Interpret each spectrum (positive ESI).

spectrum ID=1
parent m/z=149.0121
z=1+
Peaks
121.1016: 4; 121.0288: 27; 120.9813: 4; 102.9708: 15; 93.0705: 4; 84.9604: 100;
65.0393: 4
Neutral losses: C2H6O to 102.9708.

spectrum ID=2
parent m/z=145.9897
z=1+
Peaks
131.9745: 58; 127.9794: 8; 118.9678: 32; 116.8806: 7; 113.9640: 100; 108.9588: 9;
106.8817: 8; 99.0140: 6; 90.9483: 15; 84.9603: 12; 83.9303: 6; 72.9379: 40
Likely inorganic or metal-containing ion.

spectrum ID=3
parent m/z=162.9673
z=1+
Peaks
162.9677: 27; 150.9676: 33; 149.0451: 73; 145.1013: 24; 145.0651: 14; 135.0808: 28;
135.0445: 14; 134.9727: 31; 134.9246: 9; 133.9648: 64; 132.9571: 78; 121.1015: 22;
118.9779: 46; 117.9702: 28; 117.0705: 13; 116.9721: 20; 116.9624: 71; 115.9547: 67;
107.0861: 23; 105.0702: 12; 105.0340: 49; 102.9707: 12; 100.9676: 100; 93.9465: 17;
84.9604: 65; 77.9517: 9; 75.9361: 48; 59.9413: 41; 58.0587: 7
Likely inorganic or metal-containing ion.

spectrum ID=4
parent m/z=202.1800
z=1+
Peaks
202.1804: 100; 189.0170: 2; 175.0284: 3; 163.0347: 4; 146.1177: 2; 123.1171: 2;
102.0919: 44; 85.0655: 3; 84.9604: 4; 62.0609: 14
Likely 4-Hydroxy-1-(2-hydroxyethyl)-2,2,6,6-tetramethylpiperidine, CC1(C)CC(O)CC(C)(C)N1CCO (C11H23NO2, [M+H]+). Likely class: Piperidines.
Fragment ions: 62.0609 = C2H8NO+ (loss of C9H16O) | 85.0655 = C5H9O+ (loss of C6H15NO) | 102.0919 = C5H12NO+ (loss of C6H12O) | 123.1171 = C9H15+ (loss of C2H9NO2) | 146.1177 = C7H16NO2+ (loss of C4H8) | 202.1804 = precursor
Candidates for C11H23NO2 [M+H]+, with the chance of each: 4-Hydroxy-1-(2-hydroxyethyl)-2,2,6,6-tetramethylpiperidine, CC1(C)CC(O)CC(C)(C)N1CCO, p=76% | 1-(2-hydroxyethyl)-2,2,5,6-tetramethylpiperidin-4-ol, CC1C(O)CC(C)(C)N(CCO)C1C, p=4% | 1-(2-hydroxyethyl)-2,2,5,5-tetramethylpiperidin-4-ol, CC1(C)CN(CCO)C(C)(C)CC1O, p=4% | something else, p=16%

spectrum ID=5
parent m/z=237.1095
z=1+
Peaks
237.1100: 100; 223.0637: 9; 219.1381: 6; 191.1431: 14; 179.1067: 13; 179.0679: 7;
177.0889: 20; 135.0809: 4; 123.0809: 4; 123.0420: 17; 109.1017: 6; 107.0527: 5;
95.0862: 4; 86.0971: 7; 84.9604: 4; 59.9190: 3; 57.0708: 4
Neutral losses: C2H4O2 to 177.0889. Small ions: 123.0809 C8H11O+, 109.1017 C8H13+, 95.0862 C7H11+.

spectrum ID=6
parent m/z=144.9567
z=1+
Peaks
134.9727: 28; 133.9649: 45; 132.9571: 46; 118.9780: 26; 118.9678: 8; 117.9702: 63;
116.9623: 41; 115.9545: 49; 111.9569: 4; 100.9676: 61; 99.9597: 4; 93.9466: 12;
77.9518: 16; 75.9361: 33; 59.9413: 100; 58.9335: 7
Likely inorganic or metal-containing ion.

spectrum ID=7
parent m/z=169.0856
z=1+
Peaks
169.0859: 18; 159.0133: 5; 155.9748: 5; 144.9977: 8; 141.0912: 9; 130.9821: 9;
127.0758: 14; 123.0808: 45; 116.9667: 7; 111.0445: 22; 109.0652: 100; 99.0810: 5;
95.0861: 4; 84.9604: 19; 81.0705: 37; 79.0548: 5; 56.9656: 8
Ion C9H13O3+, likely [M+H]+ of C9H12O3; structure open.
Fragment ions: 79.0548 = C6H7+ (loss of C3H6O3) | 81.0705 = C6H9+ (loss of C3H4O3) | 95.0861 = C7H11+ (loss of C2H2O3) | 99.0810 = C6H11O+ (loss of C3H2O2) | 109.0652 = C7H9O+ (loss of C2H4O2) | 111.0445 = C6H7O2+ (loss of C3H6O) | 123.0808 = C8H11O+ (loss of CH2O2) | 127.0758 = C7H11O2+ (loss of C2H2O) | 141.0912 = C8H13O2+ (loss of CO) | 169.0859 = precursor
Candidates for C9H12O3 [M+H]+, with the chance of each: 3-methyl-2-(3-oxobutyl)-2H-furan-5-one, CC(=O)CCC1OC(=O)C=C1C, p=18% | 3,5-dimethyl-5-(2-oxopropyl)furan-2-one, CC(=O)CC1(C)C=C(C)C(=O)O1, p=14% | CC(=O)CCC1=C(C)COC1=O (in silico), p=7% | CC(=O)CC1OC(=O)C(C)=C1C (in silico), p=3% | something else, p=58%

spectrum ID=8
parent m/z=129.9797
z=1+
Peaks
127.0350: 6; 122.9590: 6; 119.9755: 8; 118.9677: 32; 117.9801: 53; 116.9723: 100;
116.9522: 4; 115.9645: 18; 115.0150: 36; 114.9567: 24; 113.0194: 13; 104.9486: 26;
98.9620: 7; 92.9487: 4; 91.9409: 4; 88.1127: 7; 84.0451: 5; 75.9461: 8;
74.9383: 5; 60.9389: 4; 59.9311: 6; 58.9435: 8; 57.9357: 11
Likely inorganic or metal-containing ion.

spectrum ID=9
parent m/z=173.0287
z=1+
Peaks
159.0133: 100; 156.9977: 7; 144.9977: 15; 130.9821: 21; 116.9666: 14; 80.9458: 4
Probably not a sample metabolite as such: magnesium adduct ion, MgC4H6N4ONa+.

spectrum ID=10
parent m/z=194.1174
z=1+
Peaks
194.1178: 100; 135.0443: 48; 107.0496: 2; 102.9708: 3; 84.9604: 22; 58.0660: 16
Tentatively (4-carboxyphenyl)methyl-trimethylazanium, C[N+](C)(C)Cc1ccc(C(=O)O)cc1 (C11H16NO2, [M]+).
Fragment ions: 58.0660 = C3H8N+ (loss of C8H8O2) | 107.0496 = C7H7O+ (loss of C4H9NO) | 135.0443 = C8H7O2+ (loss of C3H9N) | 194.1178 = precursor
Candidates for C11H16NO2 [M]+, with the chance of each: (4-carboxyphenyl)methyl-trimethylazanium, C[N+](C)(C)Cc1ccc(C(=O)O)cc1, p=53% | (3-carboxyphenyl)methyl-trimethylazanium, C[N+](C)(C)Cc1cccc(C(=O)O)c1, p=5% | something else, p=42%

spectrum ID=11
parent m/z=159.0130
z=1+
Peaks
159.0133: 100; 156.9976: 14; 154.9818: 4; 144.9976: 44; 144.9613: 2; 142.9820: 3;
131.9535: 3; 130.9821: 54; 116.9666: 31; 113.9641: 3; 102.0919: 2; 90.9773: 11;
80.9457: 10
Likely inorganic or metal-containing ion.

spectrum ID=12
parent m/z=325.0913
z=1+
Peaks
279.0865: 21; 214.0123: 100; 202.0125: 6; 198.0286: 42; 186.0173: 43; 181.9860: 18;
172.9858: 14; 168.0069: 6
Neutral losses: CH2O2 to 279.0865. Tentative formulas, best first: C9H18N4O7P+ 0.37.

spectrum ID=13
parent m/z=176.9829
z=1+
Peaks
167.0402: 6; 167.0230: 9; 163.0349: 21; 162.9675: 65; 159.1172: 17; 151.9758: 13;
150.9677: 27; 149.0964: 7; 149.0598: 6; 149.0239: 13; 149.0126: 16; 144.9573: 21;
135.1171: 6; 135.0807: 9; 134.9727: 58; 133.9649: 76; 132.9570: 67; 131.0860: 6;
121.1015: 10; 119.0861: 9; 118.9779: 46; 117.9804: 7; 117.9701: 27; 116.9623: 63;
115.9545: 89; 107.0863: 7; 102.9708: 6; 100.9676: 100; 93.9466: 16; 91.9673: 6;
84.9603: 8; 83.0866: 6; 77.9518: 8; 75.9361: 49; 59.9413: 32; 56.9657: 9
Likely inorganic or metal-containing ion.

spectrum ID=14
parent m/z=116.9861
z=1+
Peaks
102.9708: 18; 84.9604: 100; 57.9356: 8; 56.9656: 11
Likely inorganic or metal-containing ion.

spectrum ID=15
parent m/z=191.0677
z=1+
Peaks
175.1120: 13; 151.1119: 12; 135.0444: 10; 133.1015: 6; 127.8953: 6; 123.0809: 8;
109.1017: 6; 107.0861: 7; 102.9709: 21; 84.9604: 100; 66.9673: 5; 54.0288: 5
Ion formula probably C9H12NaO3+. Another ion of the same compound would help confirm this. Much of the strong signal is not assigned to this ion.

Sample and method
Mass spectrometer: Q Exactive
Preparation in this study: Chemical standards in 96-well plate, positive mode MS/MS on a Q Exactive.
Run details: run type: standard; method: positive mode, Q Exactive
Study: MSMS-Chooser - GNPS00003
MassIVE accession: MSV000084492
